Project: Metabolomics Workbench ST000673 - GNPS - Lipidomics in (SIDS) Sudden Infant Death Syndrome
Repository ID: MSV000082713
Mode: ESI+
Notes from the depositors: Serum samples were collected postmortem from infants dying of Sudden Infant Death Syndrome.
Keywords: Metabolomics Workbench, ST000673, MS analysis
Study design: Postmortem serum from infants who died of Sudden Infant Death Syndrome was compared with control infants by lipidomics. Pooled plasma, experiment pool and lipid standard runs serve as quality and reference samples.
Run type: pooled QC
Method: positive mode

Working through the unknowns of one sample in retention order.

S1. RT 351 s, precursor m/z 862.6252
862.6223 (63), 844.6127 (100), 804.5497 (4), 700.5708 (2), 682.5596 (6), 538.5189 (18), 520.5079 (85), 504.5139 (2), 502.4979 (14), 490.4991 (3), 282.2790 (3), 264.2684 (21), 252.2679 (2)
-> Tentatively the lipid Hex2Cer 34:1;O2 (C46H87NO13, [M+H]+).
Peak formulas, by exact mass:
- 264.2684 = C18H34N+
- 502.4979 = C34H64NO+
- 520.5079 = C34H66NO2+
- 538.5189 = C34H68NO3+
- 682.5596 = C40H76NO7+
- 844.6127 = C46H86NO12+
- 862.6223 = C46H88NO13+ precursor

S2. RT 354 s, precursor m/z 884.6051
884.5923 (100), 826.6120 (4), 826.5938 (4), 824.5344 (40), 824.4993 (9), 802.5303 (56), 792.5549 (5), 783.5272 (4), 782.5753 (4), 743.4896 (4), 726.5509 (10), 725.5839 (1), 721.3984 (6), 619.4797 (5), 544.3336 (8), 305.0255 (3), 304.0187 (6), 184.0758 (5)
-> The ion is C46H87NNaO13+. This ion alone may not settle the call.

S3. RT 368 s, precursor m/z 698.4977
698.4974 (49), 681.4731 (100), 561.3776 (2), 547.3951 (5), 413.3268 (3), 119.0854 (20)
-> Best ion formula, uncertain: C42H68NO7+.
Chance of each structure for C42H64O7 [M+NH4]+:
- CCCCCCCCCCCCCCCCCC(=O)OCC(O)C1OC(c2ccc(C)c(C)c2)OC2COC(c3ccc(C)c(C)c3)OC21, p=14%
- none of these, p=86%
Peak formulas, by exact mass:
- 119.0854 = C9H11+
- 681.4731 = C42H65O7+
- 698.4974 = C42H68NO7+ precursor
